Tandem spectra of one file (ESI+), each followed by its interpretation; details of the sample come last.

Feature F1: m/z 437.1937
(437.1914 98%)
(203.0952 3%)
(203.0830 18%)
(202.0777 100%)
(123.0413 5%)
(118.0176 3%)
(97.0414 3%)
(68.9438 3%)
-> Ion formula probably C24H30NaO6+. Another ion of the same compound would help confirm this. Estimated probability 0.73. RT 9.0 min.
Fragment ions: 437.1914 C24H30NaO6+ (precursor); 123.0413 C5H8NaO2+

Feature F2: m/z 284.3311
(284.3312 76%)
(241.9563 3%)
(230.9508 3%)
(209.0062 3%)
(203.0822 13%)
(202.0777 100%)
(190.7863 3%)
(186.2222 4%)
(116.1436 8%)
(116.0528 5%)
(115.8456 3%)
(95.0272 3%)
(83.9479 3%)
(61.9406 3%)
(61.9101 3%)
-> Ion formula probably C19H42N+. Much of the strong signal is not assigned to this ion. RT 9.4 min.

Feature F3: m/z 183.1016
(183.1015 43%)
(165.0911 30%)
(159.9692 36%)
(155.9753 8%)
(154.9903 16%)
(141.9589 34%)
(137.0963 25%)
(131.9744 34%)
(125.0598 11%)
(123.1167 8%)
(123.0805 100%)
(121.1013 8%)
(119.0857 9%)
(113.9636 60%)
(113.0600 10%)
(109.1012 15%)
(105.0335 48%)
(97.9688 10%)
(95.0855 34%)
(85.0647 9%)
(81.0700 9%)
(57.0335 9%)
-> C10H15O3+; most likely C10H14O3 as [M+H]+. No structure assigned. A better scan would help confirm this. Estimated probability 0.71. RT 9.2 min.
Fragment ions: 183.1015 C10H15O3+ (precursor); 165.0911 C10H13O2+ loss of H2O; 137.0963 C9H13O+ loss of CH2O2; 125.0598 C7H9O2+ loss of C3H6O; 123.0805 C8H11O+ loss of C2H4O2; 121.1013 C9H13+ loss of CH2O3; 119.0857 C9H11+ loss of CH2O2 + H2O; 113.0600 C6H9O2+ loss of C4H6O; 109.1012 C8H13+ loss of C2H2O3; 105.0335 C7H5O+ loss of C3H10O2; 95.0855 C7H11+ loss of C3H4O3; 85.0647 C5H9O+ loss of C5H6O2; 81.0700 C6H9+; 57.0335 C3H5O+

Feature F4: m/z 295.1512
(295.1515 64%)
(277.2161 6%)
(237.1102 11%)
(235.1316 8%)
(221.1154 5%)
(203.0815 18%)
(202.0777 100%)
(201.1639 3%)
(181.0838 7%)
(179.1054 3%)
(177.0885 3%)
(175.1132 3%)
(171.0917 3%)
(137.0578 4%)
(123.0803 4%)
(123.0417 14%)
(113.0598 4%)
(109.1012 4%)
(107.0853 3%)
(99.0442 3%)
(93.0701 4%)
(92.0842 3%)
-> Reads as magnesium adduct ion (MgC16H24O2Na+). Estimated probability 0.56. RT 9.1 min.

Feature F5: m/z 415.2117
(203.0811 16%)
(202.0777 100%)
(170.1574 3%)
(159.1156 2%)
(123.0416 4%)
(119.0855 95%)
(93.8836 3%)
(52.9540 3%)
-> Ion formula probably C24H31O6+. Estimated probability 0.75. RT 9.0 min.
Fragment ions: 119.0855 C9H11+
Chance of each structure for C24H32O7 [M+H-H2O]+: Schizandrin, COc1cc2c(c(OC)c1OC)-c1c(cc(OC)c(OC)c1OC)CC(C)(O)C(C)C2: 0.30; something else: 0.70

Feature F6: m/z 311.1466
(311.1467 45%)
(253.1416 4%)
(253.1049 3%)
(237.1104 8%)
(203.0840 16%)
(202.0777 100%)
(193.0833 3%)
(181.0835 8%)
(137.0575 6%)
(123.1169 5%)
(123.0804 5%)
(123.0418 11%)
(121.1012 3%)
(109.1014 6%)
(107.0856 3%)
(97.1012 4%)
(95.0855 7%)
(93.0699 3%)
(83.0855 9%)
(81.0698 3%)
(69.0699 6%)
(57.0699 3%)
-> Ion formula probably C14H24NaO6+. The call may need more than this one scan. RT 9.1 min.

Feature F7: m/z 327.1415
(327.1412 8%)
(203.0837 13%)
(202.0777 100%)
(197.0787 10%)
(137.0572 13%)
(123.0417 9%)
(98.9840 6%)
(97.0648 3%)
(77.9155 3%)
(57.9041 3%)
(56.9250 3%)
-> Ion formula probably C14H24NaO7+. Much of the strong signal is not assigned to this ion. RT 9.1 min.

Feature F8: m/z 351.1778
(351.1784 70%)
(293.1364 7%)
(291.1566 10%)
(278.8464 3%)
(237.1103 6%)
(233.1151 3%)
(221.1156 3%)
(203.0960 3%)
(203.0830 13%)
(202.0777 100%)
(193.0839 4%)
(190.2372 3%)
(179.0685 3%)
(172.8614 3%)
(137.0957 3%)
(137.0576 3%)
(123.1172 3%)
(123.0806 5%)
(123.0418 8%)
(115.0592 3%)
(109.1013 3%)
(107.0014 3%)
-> The ion is C17H28NaO6+. Another ion of the same compound would help confirm this. RT 9.3 min.

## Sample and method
Mass spectrometer: Orbitrap Exploris 480
Method: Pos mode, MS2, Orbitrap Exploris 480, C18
Run type: blank
Title: DOM Interlab Ring Trial LCMS - Lab 26
MassIVE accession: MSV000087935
